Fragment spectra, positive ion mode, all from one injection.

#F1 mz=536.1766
85.0290	3
97.0292	1
123.0445	10	C7H7O2+
127.0393	1
129.0550	2
137.0599	48	C8H9O2+
145.0494	1
161.0599	8	C10H9O2+
271.0967	100	C16H15O4+
295.0949	1
299.0624	3
313.1063	2
Best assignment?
Likely 6'-Malonyl-3-Glu Medicarpin (NMR), COc1ccc2c(c1)OC1c3ccc(OC4OC(COC(=O)CC(=O)O)C(O)C(O)C4O)cc3OCC21 or a close isomer (C25H26O12, [M+NH4]+). Class: Isoflavonoids. Confidence 0.79. Retention 6.0 min.
Candidates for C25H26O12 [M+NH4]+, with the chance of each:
6'-Malonyl-3-Glu Medicarpin (NMR), COc1ccc2c(c1)OC1c3ccc(OC4OC(COC(=O)CC(=O)O)C(O)C(O)C4O)cc3OCC21, p=0.79
COc1ccc2c(c1)OCC1c3ccc(OC4OC(COC(=O)CC(=O)O)C(O)C(O)C4O)cc3OC21 (in silico), p=0.03
not listed, p=0.18

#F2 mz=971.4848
71.0499	10	C4H7O+
83.0497	8	C5H7O+
85.0290	36	C4H5O2+
111.0445	8	C6H7O2+
129.0550	22	C6H9O3+
141.0186	24	C6H5O4+
147.0654	14	C6H11O4+
149.1328	12	C11H17+
159.0291	9	C6H7O5+
161.1320	8	C12H17+
163.0605	8	C6H11O5+
175.1483	8	C13H19+
189.1641	11	C14H21+
201.1638	10	C15H21+
215.1798	8	C16H23+
275.1639	14	C17H23O3+
411.2879	20
433.3098	15	C30H41O2+
439.3208	25	C29H43O3+
451.3210	84	C30H43O3+
469.3316	100	C30H45O4+
627.3503	10
Identity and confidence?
[M+H]+ of C48H74O20; a weak lead is CC1OC(OC2C(OC3C(OC4CCC5(C)C(CCC6(C)C5CC=C5C7CC(C)(C(=O)O)CC(=O)C7(C)CCC56C)C4(C)CO)OC(C(=O)O)C(O)C3O)OC(CO)C(O)C2O)C(O)C(O)C1O or something close to it. Confidence 0.51. Retention 6.0 min.

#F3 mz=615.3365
95.0858	4	C7H11+
109.1016	4	C8H13+
135.1165	3	C10H15+
177.1635	4	C13H21+
189.1645	4	C14H21+
201.1632	4
203.1799	4	C15H23+
221.1525	3	C12H22NaO2+
267.8126	3
295.2400	3
311.2376	3	C22H31O+
367.2818	4	C20H40NaO4+
403.3312	3
421.3476	5
439.3507	4
529.3306	6
553.3362	5	C28H50NaO9+ (loss of CH2O3)
571.3450	45	C28H52NaO10+ (loss of CO2)
590.6571	3
592.3160	3
597.3178	14
615.3335	100	C29H52NaO12+ precursor
Identity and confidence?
C29H52NaO12+; most likely C29H52O12 as [M+Na]+. No structure assigned. A better scan would help confirm this. Confidence 0.81. Retention 6.1 min.

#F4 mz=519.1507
85.0290	9	C4H5O2+
123.0443	12	C7H7O2+
137.0599	100	C8H9O2+
147.0442	5	C9H7O2+
161.0600	16	C10H9O2+
165.0549	23	C9H9O3+
219.0654	20	C12H11O4+
231.0661	12	C13H11O4+
271.0966	52	C16H15O4+
279.0393	10
283.0966	15	C17H15O4+
295.0969	4	C18H15O4+
313.1074	14	C18H17O5+
335.0286	12
371.0972	7	C16H19O10+
379.1178	5	C22H19O6+
481.0868	49
482.0907	9
498.2300	30
498.7318	27
507.2360	25
507.7373	20
Which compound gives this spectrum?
Likely 6'-Malonyl-3-Glu Medicarpin (NMR), COc1ccc2c(c1)OC1c3ccc(OC4OC(COC(=O)CC(=O)O)C(O)C(O)C4O)cc3OCC21 or a close isomer (C25H26O12, [M+H]+). Class: Isoflavonoids. Confidence 0.79. Retention 6.1 min.
Candidates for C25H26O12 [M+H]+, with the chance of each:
6'-Malonyl-3-Glu Medicarpin (NMR), COc1ccc2c(c1)OC1c3ccc(OC4OC(COC(=O)CC(=O)O)C(O)C(O)C4O)cc3OCC21, p=0.30
not listed, p=0.70

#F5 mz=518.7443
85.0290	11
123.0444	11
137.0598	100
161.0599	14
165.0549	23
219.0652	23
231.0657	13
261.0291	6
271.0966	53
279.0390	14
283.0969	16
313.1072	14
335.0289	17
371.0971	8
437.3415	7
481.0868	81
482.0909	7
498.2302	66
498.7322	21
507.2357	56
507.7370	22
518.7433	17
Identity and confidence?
Low-mass fragments fit 123.0444 C7H7O2+, 85.0290 C4H5O2+. No confident formula. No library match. Retention 6.1 min.

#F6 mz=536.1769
123.0445	6	C7H7O2+
137.0599	73	C8H9O2+
161.0602	11	C10H9O2+
241.1001	1
271.0967	100	C16H15O4+
299.0619	5	C9H15O11+
528.9379	1
Identity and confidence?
Likely 6'-Malonyl-3-Glu Medicarpin (NMR), COc1ccc2c(c1)OC1c3ccc(OC4OC(COC(=O)CC(=O)O)C(O)C(O)C4O)cc3OCC21 or a close isomer (C25H26O12, [M+NH4]+). Class: Isoflavonoids. Confidence 0.79. Retention 6.1 min.
Candidates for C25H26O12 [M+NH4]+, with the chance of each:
6'-Malonyl-3-Glu Medicarpin (NMR), COc1ccc2c(c1)OC1c3ccc(OC4OC(COC(=O)CC(=O)O)C(O)C(O)C4O)cc3OCC21, p=0.79
COc1ccc2c(c1)OCC1c3ccc(OC4OC(COC(=O)CC(=O)O)C(O)C(O)C4O)cc3OC21 (in silico), p=0.03
not listed, p=0.18

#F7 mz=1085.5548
85.0292	18	C4H5O2+
95.0863	11	C7H11+
101.0238	8	C4H5O3+
109.1015	10	C8H13+
127.0392	14	C6H7O3+
141.0182	17	C6H5O4+
145.0496	100	C6H9O4+
149.1328	7	C11H17+
163.1485	9	C12H19+
175.1485	7	C13H19+
177.1638	13	C13H21+
189.1639	12	C14H21+
191.1799	9	C14H23+
201.1640	10	C15H21+
203.1796	15	C15H23+
205.1587	5	C14H21O+
217.1601	5	C15H21O+
217.1956	21	C16H25+
405.3522	26	C30H45+
423.3620	67	C30H47O+
599.3912	6
747.6859	10
Annotation?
[M+H]+ of C54H84O22; a weak lead is CC1=C(O)C(=O)CC(OC2CC(C)(C)CC3C4=CCC5C6(C)CCC(OC7OC(C(=O)O)C(O)C(O)C7OC7OC(CO)C(O)C(O)C7OC7OC(CO)C(O)C(O)C7O)C(C)(CO)C6CCC5(C)C4(C)CCC23C)O1 or something close to it. Confidence 0.50. Retention 6.1 min.

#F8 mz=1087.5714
85.0289	31	C4H5O2+
129.0549	10	C6H9O3+
141.0180	25	C6H5O4+
145.0494	12	C6H9O4+
147.0653	13	C6H11O4+
159.0294	11	C6H7O5+
175.1484	9	C13H19+
177.1631	10
189.1634	9	C14H21+
201.1640	11	C15H21+
203.1799	13	C15H23+
215.1798	8	C16H23+
217.1945	16
243.2098	8
333.8425	10
333.8873	19
383.3325	8	C27H43O+
405.3503	18
423.3620	100	C30H47O+
441.3740	48	C30H49O2+
581.3836	12
599.3943	9	C36H55O7+
What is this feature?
C54H87O22+; most likely C54H88O23 as [M+H-H2O]+. No structure assigned. Confidence 0.88. Retention 6.2 min.
Candidates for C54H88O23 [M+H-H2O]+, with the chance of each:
Primulic acid, CC1OC(OC2C(OC3CCC4(C)C(CCC5(C)C4CC=C4C6CC(C)(C)CCC6(CO)C(O)CC45C)C3(C)C)OC(C(=O)O)C(OC3OC(COC4OC(CO)C(O)C(O)C4O)C(O)C(O)C3O)C2O)C(O)C(O)C1O, p=0.20
not listed, p=0.80

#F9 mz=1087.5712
85.0290	18	C4H5O2+
109.1015	8	C8H13+
129.0548	15	C6H9O3+
141.0184	19	C6H5O4+
145.0498	19	C6H9O4+
163.1483	7	C12H19+
177.1637	10	C13H21+
189.1640	9	C14H21+
201.1634	8	C15H21+
203.1798	17	C15H23+
217.1954	11	C16H25+
243.2102	9
257.2253	7
333.8304	12
333.8749	11
333.9095	8
365.3206	8	C27H41+
405.3498	25
423.3621	100	C30H47O+
441.3735	18	C30H49O2+
581.3818	9
746.3934	7
Identity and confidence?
C54H87O22+; most likely C54H88O23 as [M+H-H2O]+. No structure assigned. Confidence 0.87. Retention 6.2 min.
Candidates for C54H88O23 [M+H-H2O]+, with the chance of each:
Primulic acid, CC1OC(OC2C(OC3CCC4(C)C(CCC5(C)C4CC=C4C6CC(C)(C)CCC6(CO)C(O)CC45C)C3(C)C)OC(C(=O)O)C(OC3OC(COC4OC(CO)C(O)C(O)C4O)C(O)C(O)C3O)C2O)C(O)C(O)C1O, p=0.20
not listed, p=0.80

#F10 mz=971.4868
71.0498	11	C4H7O+
85.0291	37	C4H5O2+
95.0860	11	C7H11+
109.1016	12	C8H13+
111.0443	13	C6H7O2+
129.0547	25	C6H9O3+
135.1169	9	C10H15+
141.0187	32	C6H5O4+
147.0654	11	C6H11O4+
149.1325	16	C11H17+
159.0289	10	C6H7O5+
161.1334	10	C12H17+
175.1484	9	C13H19+
177.1642	10	C13H21+
189.1643	19	C14H21+
201.1636	15	C15H21+
203.1798	11	C15H23+
275.1649	15	C17H23O3+
411.2913	22	C27H39O3+
451.3211	94	C30H43O3+
469.3309	100	C30H45O4+
627.3517	11
Annotation?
[M+H]+ of C48H74O20; a weak lead is CC1OC(OC2C(OC3C(OC4CCC5(C)C(CCC6(C)C5CC=C5C7CC(C)(C(=O)O)CC(=O)C7(C)CCC56C)C4(C)CO)OC(C(=O)O)C(O)C3O)OC(CO)C(O)C2O)C(O)C(O)C1O or something close to it. Confidence 0.51. Retention 6.2 min.

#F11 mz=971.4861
85.0290	33	C4H5O2+
95.0862	8	C7H11+
109.1016	10	C8H13+
111.0446	10	C6H7O2+
129.0552	24	C6H9O3+
135.1168	10	C10H15+
141.0184	33	C6H5O4+
145.0494	9	C6H9O4+
147.0655	9	C6H11O4+
149.1326	11	C11H17+
159.0289	15	C6H7O5+
177.1638	13	C13H21+
189.1647	10	C14H21+
201.1640	12	C15H21+
203.1796	10	C15H23+
215.1800	9	C16H23+
275.1656	20	C17H23O3+
411.2876	19
439.3218	14	C29H43O3+
451.3201	79
469.3318	100	C30H45O4+
627.3521	12
Which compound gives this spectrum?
[M+H]+ of C48H74O20; a weak lead is CC1OC(OC2C(OC3C(OC4CCC5(C)C(CCC6(C)C5CC=C5C7CC(C)(C(=O)O)CC(=O)C7(C)CCC56C)C4(C)CO)OC(C(=O)O)C(O)C3O)OC(CO)C(O)C2O)C(O)C(O)C1O or something close to it. Confidence 0.51. Retention 6.3 min.

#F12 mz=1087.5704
85.0291	16	C4H5O2+
95.0859	8	C7H11+
109.1017	8	C8H13+
111.0444	5	C6H7O2+
129.0549	10	C6H9O3+
141.0186	12	C6H5O4+
145.0495	7	C6H9O4+
159.0288	5	C6H7O5+
177.1637	11	C13H21+
189.1634	8	C14H21+
191.1799	6	C14H23+
201.1641	9	C15H21+
203.1797	12	C15H23+
215.1794	5	C16H23+
217.1956	12	C16H25+
229.1956	6	C17H25+
365.3215	7	C27H41+
405.3519	24	C30H45+
423.3623	100	C30H47O+
441.3731	5	C30H49O2+
581.3851	10
599.3949	6	C36H55O7+
Annotation?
C54H87O22+; most likely C54H88O23 as [M+H-H2O]+. No structure assigned. Confidence 0.90. Retention 6.3 min.
Candidates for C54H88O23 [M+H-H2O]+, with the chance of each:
Primulic acid, CC1OC(OC2C(OC3CCC4(C)C(CCC5(C)C4CC=C4C6CC(C)(C)CCC6(CO)C(O)CC45C)C3(C)C)OC(C(=O)O)C(OC3OC(COC4OC(CO)C(O)C(O)C4O)C(O)C(O)C3O)C2O)C(O)C(O)C1O, p=0.20
not listed, p=0.80

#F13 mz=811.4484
85.0291	10	C4H5O2+
141.0184	33	C6H5O4+
145.0499	11	C6H9O4+
161.1328	10	C12H17+
175.1481	11	C13H19+
187.1483	15	C14H19+
189.1642	8	C14H21+
201.1636	9	C15H21+
205.1589	16	C14H21O+
213.1640	8	C16H21+
219.1745	19	C15H23O+
231.1743	11	C16H23O+
233.1904	8	C16H25O+
245.1901	15	C17H25O+
283.2058	8	C20H27O+
285.2215	22	C20H29O+
379.2995	25	C27H39O+
407.3307	14	C29H43O+
419.3312	57	C30H43O+
437.3419	100	C30H45O2+
455.3522	30	C30H47O3+
595.3634	8
What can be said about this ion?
C42H67O15+; most likely C42H66O15 as [M+H]+. No structure assigned. Confidence 0.79. Retention 6.3 min.

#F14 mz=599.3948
95.0862	59	C7H11+
107.0858	29	C8H11+
109.1017	56	C8H13+
121.1016	29	C9H13+
135.1173	40	C10H15+
149.1325	38	C11H17+
161.1325	42	C12H17+
163.1488	44	C12H19+
175.1480	37	C13H19+
177.1641	52	C13H21+
187.1481	35	C14H19+
189.1642	57	C14H21+
191.1801	29	C14H23+
201.1639	60	C15H21+
203.1799	81	C15H23+
215.1799	43	C16H23+
217.1952	81	C16H25+
229.1955	41	C17H25+
257.2262	33	C19H29+
405.3514	100	C30H45+
423.3629	52	C30H47O+
599.3925	68	C36H55O7+ precursor
Annotation?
[M+H-2H2O]+ of C36H58O9; a weak lead is soyasapogenol B 3-O-beta-glucuronide, CC1(C)CC(O)C2(C)CCC3(C)C(=CCC4C5(C)CCC(OC6OC(C(=O)O)C(O)C(O)C6O)C(C)(CO)C5CCC43C)C2C1 or something close to it. Confidence 0.51. Retention 6.3 min.
Candidates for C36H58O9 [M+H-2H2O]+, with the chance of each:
soyasapogenol B 3-O-beta-glucuronide, CC1(C)CC(O)C2(C)CCC3(C)C(=CCC4C5(C)CCC(OC6OC(C(=O)O)C(O)C(O)C6O)C(C)(CO)C5CCC43C)C2C1, p=0.24
not listed, p=0.76

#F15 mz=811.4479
85.0291	8	C4H5O2+
141.0182	24	C6H5O4+
145.0500	9	C6H9O4+
147.1170	8	C11H15+
159.0290	7	C6H7O5+
161.1327	9	C12H17+
163.0604	11	C6H11O5+
175.1481	8	C13H19+
187.1487	14	C14H19+
205.1585	11	C14H21O+
219.1748	17	C15H23O+
231.1754	7	C16H23O+
233.1902	7	C16H25O+
245.1896	11
259.2059	7	C18H27O+
283.2055	7	C20H27O+
285.2216	18	C20H29O+
379.2987	20
407.3317	12	C29H43O+
419.3313	49	C30H43O+
437.3416	100	C30H45O2+
455.3516	29
Best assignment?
C42H67O15+; most likely C42H66O15 as [M+H]+. No structure assigned. Confidence 0.79. Retention 6.3 min.

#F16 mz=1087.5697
85.0291	16	C4H5O2+
95.0860	6	C7H11+
109.1018	8	C8H13+
129.0550	10	C6H9O3+
141.0179	12	C6H5O4+
145.0498	9	C6H9O4+
147.0655	5	C6H11O4+
149.1330	6	C11H17+
163.1483	6	C12H19+
175.1483	5	C13H19+
177.1641	9	C13H21+
189.1640	9	C14H21+
201.1646	6	C15H21+
203.1798	8	C15H23+
205.1585	6	C14H21O+
217.1951	13	C16H25+
257.2269	5	C19H29+
365.3206	5	C27H41+
405.3517	25	C30H45+
423.3623	100	C30H47O+
581.3827	10
599.3963	9	C36H55O7+
Annotation?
C54H87O22+; most likely C54H88O23 as [M+H-H2O]+. No structure assigned. Confidence 0.90. Retention 6.3 min.
Candidates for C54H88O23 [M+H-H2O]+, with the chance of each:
Primulic acid, CC1OC(OC2C(OC3CCC4(C)C(CCC5(C)C4CC=C4C6CC(C)(C)CCC6(CO)C(O)CC45C)C3(C)C)OC(C(=O)O)C(OC3OC(COC4OC(CO)C(O)C(O)C4O)C(O)C(O)C3O)C2O)C(O)C(O)C1O, p=0.20
not listed, p=0.80

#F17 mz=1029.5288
85.0291	18	C4H5O2+
95.0862	5	C7H11+
109.1017	5	C8H13+
111.0445	6	C6H7O2+
129.0549	11	C6H9O3+
141.0183	14	C6H5O4+
147.0650	4
159.0291	4	C6H7O5+
177.1644	7	C13H21+
189.1636	8	C14H21+
191.1799	4	C14H23+
201.1644	10	C15H21+
203.1797	12	C15H23+
205.1586	4	C14H21O+
215.1796	6	C16H23+
217.1951	9	C16H25+
243.2118	5	C18H27+
257.2262	4	C19H29+
365.3214	6	C27H41+
405.3519	24	C30H45+
423.3625	100	C30H47O+
581.3835	8	C36H53O6+
What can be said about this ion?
Likely Pisumsaponin I, CC1OC(OC2C(OC3C(OC4CCC5(C)C(CCC6(C)C5CC=C5C7CC(C)(C)CC(OC(=O)CC(=O)O)C7(C)CCC56C)C4(C)CO)OC(C(=O)O)C(O)C3O)OC(CO)C(O)C2O)C(O)C(O)C1O or a close isomer (C51H80O21, [M+H]+). Class: Prenol lipids. Confidence 0.84. Retention 6.4 min.
Candidates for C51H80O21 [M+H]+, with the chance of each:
Pisumsaponin I, CC1OC(OC2C(OC3C(OC4CCC5(C)C(CCC6(C)C5CC=C5C7CC(C)(C)CC(OC(=O)CC(=O)O)C7(C)CCC56C)C4(C)CO)OC(C(=O)O)C(O)C3O)OC(CO)C(O)C2O)C(O)C(O)C1O, p=0.08
3-(4'O-Malonyl)Rha(1-2)Gal(1-2)GluA-Soyasaponenol B( NMR), CC1OC(OC2C(OC3C(OC4CCC5(C)C(CCC6(C)C5CC=C5C7CC(C)(C)CC(O)C7(C)CCC56C)C4(C)CO)OC(C(=O)O)C(O)C3O)OC(CO)C(O)C2O)C(O)C(O)C1OC(=O)CC(=O)O, p=0.06
not listed, p=0.86

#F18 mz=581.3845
95.0860	6	C7H11+
121.1014	8	C9H13+
133.1015	6	C10H13+
135.1167	7	C10H15+
149.1328	6	C11H17+
161.1326	7	C12H17+
163.1484	8	C12H19+
173.1333	8	C13H17+
177.1638	14	C13H21+
187.1483	7	C14H19+
189.1637	14	C14H21+
201.1637	11	C15H21+
203.1799	19	C15H23+
215.1799	10	C16H23+
217.1951	9	C16H25+
229.1953	6	C17H25+
241.1951	6	C18H25+
243.2101	9
255.2109	8	C19H27+
269.2263	7	C20H29+
405.3530	18	C30H45+
581.3846	100	C36H53O6+ precursor
What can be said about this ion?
Best ion formula, uncertain: C36H53O6+. Confidence 0.78. Retention 6.4 min.

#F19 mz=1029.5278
85.0289	14	C4H5O2+
95.0862	4	C7H11+
109.1016	5	C8H13+
111.0445	6	C6H7O2+
129.0548	8	C6H9O3+
141.0187	14	C6H5O4+
147.0656	5	C6H11O4+
159.0287	5	C6H7O5+
175.1484	4	C13H19+
177.1640	6	C13H21+
189.1643	10	C14H21+
201.1636	10	C15H21+
203.1802	12	C15H23+
217.1957	13	C16H25+
243.2111	6	C18H27+
305.0869	4	C12H17O9+
365.3210	6	C27H41+
405.3507	23
423.3621	100	C30H47O+
423.4196	5	C28H55O2+
581.3846	9	C36H53O6+
599.3963	6	C36H55O7+
Which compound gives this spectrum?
Likely Pisumsaponin I, CC1OC(OC2C(OC3C(OC4CCC5(C)C(CCC6(C)C5CC=C5C7CC(C)(C)CC(OC(=O)CC(=O)O)C7(C)CCC56C)C4(C)CO)OC(C(=O)O)C(O)C3O)OC(CO)C(O)C2O)C(O)C(O)C1O or a close isomer (C51H80O21, [M+H]+). Class: Prenol lipids. Confidence 0.83. Retention 6.4 min.
Candidates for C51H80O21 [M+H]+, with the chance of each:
Pisumsaponin I, CC1OC(OC2C(OC3C(OC4CCC5(C)C(CCC6(C)C5CC=C5C7CC(C)(C)CC(OC(=O)CC(=O)O)C7(C)CCC56C)C4(C)CO)OC(C(=O)O)C(O)C3O)OC(CO)C(O)C2O)C(O)C(O)C1O, p=0.08
3-(4'O-Malonyl)Rha(1-2)Gal(1-2)GluA-Soyasaponenol B( NMR), CC1OC(OC2C(OC3C(OC4CCC5(C)C(CCC6(C)C5CC=C5C7CC(C)(C)CC(O)C7(C)CCC56C)C4(C)CO)OC(C(=O)O)C(O)C3O)OC(CO)C(O)C2O)C(O)C(O)C1OC(=O)CC(=O)O, p=0.06
not listed, p=0.86

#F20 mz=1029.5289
85.0288	12	C4H5O2+
95.0860	7	C7H11+
109.1010	5	C8H13+
129.0554	8	C6H9O3+
141.0192	10	C6H5O4+
147.0641	5
159.0276	6
163.0595	6
177.1641	6	C13H21+
201.1636	10	C15H21+
203.1796	9	C15H23+
205.1579	6
217.1958	11	C16H25+
244.3008	6
310.9566	5
356.9516	5
405.3524	19	C30H45+
423.3622	100	C30H47O+
581.3824	13
638.8522	6
818.0940	5
939.5952	6
What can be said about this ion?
Likely Pisumsaponin I, CC1OC(OC2C(OC3C(OC4CCC5(C)C(CCC6(C)C5CC=C5C7CC(C)(C)CC(OC(=O)CC(=O)O)C7(C)CCC56C)C4(C)CO)OC(C(=O)O)C(O)C3O)OC(CO)C(O)C2O)C(O)C(O)C1O or a close isomer (C51H80O21, [M+H]+). Class: Prenol lipids. Confidence 0.79. Retention 6.4 min.
Candidates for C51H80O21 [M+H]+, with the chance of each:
Pisumsaponin I, CC1OC(OC2C(OC3C(OC4CCC5(C)C(CCC6(C)C5CC=C5C7CC(C)(C)CC(OC(=O)CC(=O)O)C7(C)CCC56C)C4(C)CO)OC(C(=O)O)C(O)C3O)OC(CO)C(O)C2O)C(O)C(O)C1O, p=0.08
3-(4'O-Malonyl)Rha(1-2)Gal(1-2)GluA-Soyasaponenol B( NMR), CC1OC(OC2C(OC3C(OC4CCC5(C)C(CCC6(C)C5CC=C5C7CC(C)(C)CC(O)C7(C)CCC56C)C4(C)CO)OC(C(=O)O)C(O)C3O)OC(CO)C(O)C2O)C(O)C(O)C1OC(=O)CC(=O)O, p=0.06
not listed, p=0.86

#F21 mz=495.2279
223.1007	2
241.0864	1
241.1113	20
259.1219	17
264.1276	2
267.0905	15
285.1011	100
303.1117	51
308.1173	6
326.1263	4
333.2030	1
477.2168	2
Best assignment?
No confident formula. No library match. Retention 6.4 min.

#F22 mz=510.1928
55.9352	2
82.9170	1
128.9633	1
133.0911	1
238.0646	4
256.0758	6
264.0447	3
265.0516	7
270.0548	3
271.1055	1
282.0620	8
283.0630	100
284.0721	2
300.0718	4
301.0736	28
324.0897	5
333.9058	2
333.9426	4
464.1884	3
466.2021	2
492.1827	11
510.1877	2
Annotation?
Losses from the precursor: H2O to 492.1827. No confident formula. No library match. Retention 6.4 min.

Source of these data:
Source: Melilotus officinalis
Acquired on: Orbitrap Fusion
Study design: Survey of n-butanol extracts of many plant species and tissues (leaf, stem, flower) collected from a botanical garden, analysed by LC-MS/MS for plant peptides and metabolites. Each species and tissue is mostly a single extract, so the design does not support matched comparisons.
Material: leaf
Setting: botanical garden, adult live plants
Title: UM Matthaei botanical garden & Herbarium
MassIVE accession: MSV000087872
